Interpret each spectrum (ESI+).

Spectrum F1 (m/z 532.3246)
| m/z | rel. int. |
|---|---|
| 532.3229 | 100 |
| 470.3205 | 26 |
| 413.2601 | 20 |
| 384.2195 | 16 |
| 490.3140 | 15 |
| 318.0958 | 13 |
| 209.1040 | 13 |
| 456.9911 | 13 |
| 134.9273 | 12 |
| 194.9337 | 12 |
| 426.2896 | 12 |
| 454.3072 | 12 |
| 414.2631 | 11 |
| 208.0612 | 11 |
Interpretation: Best ion formula, uncertain: C28H47NNaO7+. RT = 4.2 min

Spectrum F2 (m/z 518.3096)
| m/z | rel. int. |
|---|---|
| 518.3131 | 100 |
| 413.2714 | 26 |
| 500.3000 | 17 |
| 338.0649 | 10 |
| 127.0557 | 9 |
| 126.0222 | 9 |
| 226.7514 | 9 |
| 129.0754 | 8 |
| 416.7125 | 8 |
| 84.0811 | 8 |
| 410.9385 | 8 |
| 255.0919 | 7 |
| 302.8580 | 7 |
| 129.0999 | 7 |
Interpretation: Best ion formula, uncertain: C27H45NNaO7+. RT = 4.0 min

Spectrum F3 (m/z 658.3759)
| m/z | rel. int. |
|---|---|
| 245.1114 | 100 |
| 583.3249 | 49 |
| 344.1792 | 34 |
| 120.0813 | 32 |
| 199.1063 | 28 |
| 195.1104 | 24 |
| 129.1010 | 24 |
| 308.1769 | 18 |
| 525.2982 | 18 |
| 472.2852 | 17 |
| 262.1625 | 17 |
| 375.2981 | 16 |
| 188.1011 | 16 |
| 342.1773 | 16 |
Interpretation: Fragments with one fitting formula: 120.0813 C8H10N+. Often a marker: 120.0813 (phenylalanine immonium); isomers are possible. RT = 3.6 min

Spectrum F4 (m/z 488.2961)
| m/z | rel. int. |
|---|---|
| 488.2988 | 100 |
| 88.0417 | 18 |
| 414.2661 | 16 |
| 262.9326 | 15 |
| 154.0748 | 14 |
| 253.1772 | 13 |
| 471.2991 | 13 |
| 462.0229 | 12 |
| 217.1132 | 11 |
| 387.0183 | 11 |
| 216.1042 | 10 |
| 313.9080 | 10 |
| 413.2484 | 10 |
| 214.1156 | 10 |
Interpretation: Best ion formula, uncertain: C26H43NNaO6+. A better scan would help confirm this. RT = 4.3 min

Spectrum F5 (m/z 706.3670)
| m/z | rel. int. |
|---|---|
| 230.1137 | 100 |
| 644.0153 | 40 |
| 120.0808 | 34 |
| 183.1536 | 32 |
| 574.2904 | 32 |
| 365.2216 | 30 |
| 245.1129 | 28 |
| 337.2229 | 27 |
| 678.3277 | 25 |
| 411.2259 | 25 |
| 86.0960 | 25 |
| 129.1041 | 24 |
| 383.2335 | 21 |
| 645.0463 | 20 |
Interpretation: Fragments with one fitting formula: 120.0808 C8H10N+, 86.0960 C5H12N+. Often a marker: 120.0808 (phenylalanine immonium), 86.0960 (leucine or isoleucine immonium); isomers are possible. RT = 3.5 min

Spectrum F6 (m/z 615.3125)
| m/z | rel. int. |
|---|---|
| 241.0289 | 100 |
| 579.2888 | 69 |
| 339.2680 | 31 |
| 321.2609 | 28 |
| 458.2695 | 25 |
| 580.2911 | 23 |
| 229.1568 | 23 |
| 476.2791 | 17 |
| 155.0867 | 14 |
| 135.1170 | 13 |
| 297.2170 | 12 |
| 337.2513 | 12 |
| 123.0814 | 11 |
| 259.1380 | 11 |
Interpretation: Ion C30H51N2O7S2+, likely [M+H]+ of C30H50N2O7S2; structure open. Class: Steroids and steroid derivatives. A better scan would help confirm this. Estimated probability 0.85. RT = 4.2 min.
Chance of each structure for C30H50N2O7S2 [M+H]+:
- CC(CCC(=O)NC(CSSCC(N)C(=O)O)C(=O)O)C1CCC2C3CCC4CC(O)CCC4(C)C3CC(O)C12C (in silico) (19%)
- none of these (81%)
Assigned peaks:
- 123.0814 = C8H11O+
- 135.1170 = C10H15+
- 155.0867 = C12H11+
- 259.1380 = C13H23O3S+
- 297.2170 = C16H29N2O3+
- 321.2609 = C21H37S+
- 339.2680 = C24H35O+

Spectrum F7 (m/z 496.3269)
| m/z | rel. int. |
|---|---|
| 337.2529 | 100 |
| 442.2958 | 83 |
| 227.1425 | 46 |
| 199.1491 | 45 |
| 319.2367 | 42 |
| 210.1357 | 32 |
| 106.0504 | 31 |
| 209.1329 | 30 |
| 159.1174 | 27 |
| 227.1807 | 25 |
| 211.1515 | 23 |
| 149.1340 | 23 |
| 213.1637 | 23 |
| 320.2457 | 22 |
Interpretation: Tentatively Ser-CA, CC(CCC(=O)NC(CO)C(=O)O)C1CCC2C3C(O)CC4CC(O)CCC4(C)C3CC(O)C12C or a related isomer (C27H45NO7, [M+H]+). Class: Steroids and steroid derivatives. Estimated probability 0.59. RT = 4.0 min.
Chance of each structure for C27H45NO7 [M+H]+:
- Ser-CA, CC(CCC(=O)NC(CO)C(=O)O)C1CCC2C3C(O)CC4CC(O)CCC4(C)C3CC(O)C12C (21%)
- CC(CCC(=O)NCCC(=O)O)C1CCC2C3C(O)CC4CC(O)CC(O)C4(C)C3CC(O)C12C (5%)
- none of these (74%)
Assigned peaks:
- 106.0504 = C3H8NO3+
- 159.1174 = C12H15+
- 199.1491 = C15H19+
- 209.1329 = C16H17+
- 213.1637 = C16H21+
- 227.1425 = C16H19O+
- 227.1807 = C17H23+
- 320.2457 = C16H34NO5+
- 337.2529 = C24H33O+
- 442.2958 = C27H40NO4+ (3 H2O lost)

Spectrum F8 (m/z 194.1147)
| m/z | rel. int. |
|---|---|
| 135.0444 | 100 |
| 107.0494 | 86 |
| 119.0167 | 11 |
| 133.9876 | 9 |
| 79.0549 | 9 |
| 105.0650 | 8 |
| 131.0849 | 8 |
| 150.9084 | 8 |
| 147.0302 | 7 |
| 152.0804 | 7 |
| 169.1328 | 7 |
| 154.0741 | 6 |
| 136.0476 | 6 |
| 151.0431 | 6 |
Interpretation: Unassigned. RT = 4.1 min

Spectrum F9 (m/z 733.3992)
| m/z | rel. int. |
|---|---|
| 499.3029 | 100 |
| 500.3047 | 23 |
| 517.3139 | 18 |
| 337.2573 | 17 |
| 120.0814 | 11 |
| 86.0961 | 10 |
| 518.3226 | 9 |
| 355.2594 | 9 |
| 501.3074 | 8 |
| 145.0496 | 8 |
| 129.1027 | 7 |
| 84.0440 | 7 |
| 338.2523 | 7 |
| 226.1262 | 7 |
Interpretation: Fragments with one fitting formula: 129.1027 C6H13N2O+, 120.0814 C8H10N+, 86.0961 C5H12N+, 84.0440 C4H6NO+. RT = 3.6 min

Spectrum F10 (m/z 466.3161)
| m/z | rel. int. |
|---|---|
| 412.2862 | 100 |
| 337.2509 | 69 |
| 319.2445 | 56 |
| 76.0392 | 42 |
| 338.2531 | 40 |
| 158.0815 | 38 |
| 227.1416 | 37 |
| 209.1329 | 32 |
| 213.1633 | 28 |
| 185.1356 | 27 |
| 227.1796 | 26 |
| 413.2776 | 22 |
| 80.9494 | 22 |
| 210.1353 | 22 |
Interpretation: Composition C26H44NO6+; not identified further. RT = 4.2 min

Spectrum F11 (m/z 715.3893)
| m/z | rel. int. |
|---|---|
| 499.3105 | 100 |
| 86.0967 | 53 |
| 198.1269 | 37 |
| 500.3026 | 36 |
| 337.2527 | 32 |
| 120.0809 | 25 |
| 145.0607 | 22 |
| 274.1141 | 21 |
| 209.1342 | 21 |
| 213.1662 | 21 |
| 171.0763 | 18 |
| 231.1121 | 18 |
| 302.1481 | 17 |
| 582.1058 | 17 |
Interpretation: Fragments with one fitting formula: 171.0763 C7H11N2O3+, 145.0607 C5H9N2O3+, 120.0809 C8H10N+, 86.0967 C5H12N+. Often a marker: 120.0809 (phenylalanine immonium), 86.0967 (leucine or isoleucine immonium); isomers are possible. RT = 3.8 min

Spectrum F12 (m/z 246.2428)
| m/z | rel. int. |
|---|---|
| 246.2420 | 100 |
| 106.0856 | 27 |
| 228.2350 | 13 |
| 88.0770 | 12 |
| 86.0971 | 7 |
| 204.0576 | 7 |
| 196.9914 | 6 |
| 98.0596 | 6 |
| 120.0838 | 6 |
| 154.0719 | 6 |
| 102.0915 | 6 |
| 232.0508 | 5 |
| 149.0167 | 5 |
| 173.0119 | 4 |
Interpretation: Ion C14H32NO2+, likely [M+H]+ of C14H31NO2; structure open. RT = 3.6 min

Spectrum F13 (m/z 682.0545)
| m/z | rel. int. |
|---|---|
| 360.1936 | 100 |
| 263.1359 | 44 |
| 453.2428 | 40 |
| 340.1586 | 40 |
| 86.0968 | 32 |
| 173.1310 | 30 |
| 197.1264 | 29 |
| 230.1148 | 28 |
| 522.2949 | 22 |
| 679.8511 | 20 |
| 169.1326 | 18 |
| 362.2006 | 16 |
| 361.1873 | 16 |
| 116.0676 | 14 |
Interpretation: Fragments with one fitting formula: 86.0968 C5H12N+. Often a marker: 86.0968 (leucine or isoleucine immonium); isomers are possible. RT = 3.4 min

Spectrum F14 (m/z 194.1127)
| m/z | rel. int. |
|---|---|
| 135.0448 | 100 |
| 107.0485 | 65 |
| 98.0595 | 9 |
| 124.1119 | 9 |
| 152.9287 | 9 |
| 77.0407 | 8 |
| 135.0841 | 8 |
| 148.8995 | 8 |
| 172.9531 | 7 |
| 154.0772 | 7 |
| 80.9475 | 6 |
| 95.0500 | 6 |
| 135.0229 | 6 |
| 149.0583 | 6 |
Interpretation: No annotation. RT = 4.1 min

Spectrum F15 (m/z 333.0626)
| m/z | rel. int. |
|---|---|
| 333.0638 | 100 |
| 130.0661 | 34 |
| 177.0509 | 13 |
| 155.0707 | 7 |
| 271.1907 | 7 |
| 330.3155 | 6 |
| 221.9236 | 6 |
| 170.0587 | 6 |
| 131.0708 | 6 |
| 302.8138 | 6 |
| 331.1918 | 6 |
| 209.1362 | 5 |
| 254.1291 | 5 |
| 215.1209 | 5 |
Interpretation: Composition C12H14N4NaO4S+; not identified further. Another ion of the same compound would help confirm this. RT = 3.4 min

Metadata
Source: Bifidobacterium longum
MS platform: maXis
Study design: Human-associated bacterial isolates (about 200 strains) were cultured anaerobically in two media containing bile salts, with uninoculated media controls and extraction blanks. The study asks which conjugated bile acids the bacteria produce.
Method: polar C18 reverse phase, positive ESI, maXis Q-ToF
Material: bacterial culture
Time: 72 h anaerobic incubation
Medium: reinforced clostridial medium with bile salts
Extract: methanol
Strain: Bifidobacterium longum subsp. longum 44B
Title: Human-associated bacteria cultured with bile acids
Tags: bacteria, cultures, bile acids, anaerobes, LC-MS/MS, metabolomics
